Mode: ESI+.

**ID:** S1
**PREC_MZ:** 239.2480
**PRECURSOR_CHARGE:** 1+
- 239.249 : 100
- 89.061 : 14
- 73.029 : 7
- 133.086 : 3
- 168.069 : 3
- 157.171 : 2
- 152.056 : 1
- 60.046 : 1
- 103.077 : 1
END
Fragments with one fitting formula: 157.171 C9H21N2+. Formula: undetermined. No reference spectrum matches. Retention time: 178 s.

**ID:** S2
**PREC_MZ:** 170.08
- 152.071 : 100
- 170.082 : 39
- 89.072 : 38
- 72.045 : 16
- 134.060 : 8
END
Fragments with one fitting formula: 152.071 C8H10NO2+, 89.072 C3H9N2O+, 72.045 C3H6NO+. Formula: undetermined. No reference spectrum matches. Retention time: 180 s.

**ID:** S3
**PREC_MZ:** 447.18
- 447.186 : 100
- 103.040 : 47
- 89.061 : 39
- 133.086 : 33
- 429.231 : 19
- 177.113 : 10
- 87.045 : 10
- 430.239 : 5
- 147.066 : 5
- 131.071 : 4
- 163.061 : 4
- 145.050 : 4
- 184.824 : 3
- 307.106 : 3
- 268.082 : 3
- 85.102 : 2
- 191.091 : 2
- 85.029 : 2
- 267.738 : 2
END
Fragments with one fitting formula: 133.086 C6H13O3+, 131.071 C6H11O3+, 103.040 C4H7O3+, 89.061 C4H9O2+, 87.045 C4H7O2+, 85.102 C6H13+, 85.029 C4H5O2+. Often a marker: 133.086 (polyethylene glycol unit), 89.061 (polyethylene glycol unit); isomers are possible. Formula: undetermined. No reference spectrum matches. Retention time: 180 s.

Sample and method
Sample origin: Sphingomonas_sp
Mass spectrometer: Q Exactive
Preparation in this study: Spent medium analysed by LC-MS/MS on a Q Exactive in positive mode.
Method: Q Exactive, positive mode, LC-MS/MS
Material: spent medium
Treatment: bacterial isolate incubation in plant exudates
Strain: URHD0057
Data set: Avena isolates exudates uptake
